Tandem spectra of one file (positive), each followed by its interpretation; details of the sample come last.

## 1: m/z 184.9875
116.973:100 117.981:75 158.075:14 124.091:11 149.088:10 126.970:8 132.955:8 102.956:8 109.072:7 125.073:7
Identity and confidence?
Reads as inorganic or metal-containing ion. A better scan would help confirm this. Estimated probability 0.78. Retention 6.3 min.

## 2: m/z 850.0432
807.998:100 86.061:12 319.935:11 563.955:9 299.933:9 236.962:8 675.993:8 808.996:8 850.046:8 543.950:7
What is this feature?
Precursor loses C3H6 to 807.998. Low-mass fragments fit 86.061 C4H8NO+. Formula: undetermined. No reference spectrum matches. Retention 7.0 min.

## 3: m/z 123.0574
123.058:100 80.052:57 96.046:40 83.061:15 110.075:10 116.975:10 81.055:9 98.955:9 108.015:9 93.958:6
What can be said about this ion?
Precursor loses HCN to 96.046, HNCO to 80.052. Low-mass fragments fit 96.046 C5H6NO+, 83.061 C4H7N2+. Formula: undetermined. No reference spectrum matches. Retention 6.4 min.

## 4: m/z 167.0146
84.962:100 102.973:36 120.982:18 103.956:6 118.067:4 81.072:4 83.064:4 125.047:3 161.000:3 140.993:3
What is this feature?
Reads as inorganic or metal-containing ion. Estimated probability 0.80. Retention 6.6 min.

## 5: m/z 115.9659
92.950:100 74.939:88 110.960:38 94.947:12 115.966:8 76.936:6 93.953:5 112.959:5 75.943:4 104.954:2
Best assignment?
Reads as inorganic or metal-containing ion. Estimated probability 0.80. Retention 6.4 min.

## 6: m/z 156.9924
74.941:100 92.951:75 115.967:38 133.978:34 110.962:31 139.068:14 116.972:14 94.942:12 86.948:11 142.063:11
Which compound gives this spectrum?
Reads as inorganic or metal-containing ion. Estimated probability 0.80. Retention 6.4 min.

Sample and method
Mass spectrometer: maXis
Study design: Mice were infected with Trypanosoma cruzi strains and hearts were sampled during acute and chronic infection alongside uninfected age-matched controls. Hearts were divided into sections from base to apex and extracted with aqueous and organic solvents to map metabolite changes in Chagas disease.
This injection: run type: blank
Dataset: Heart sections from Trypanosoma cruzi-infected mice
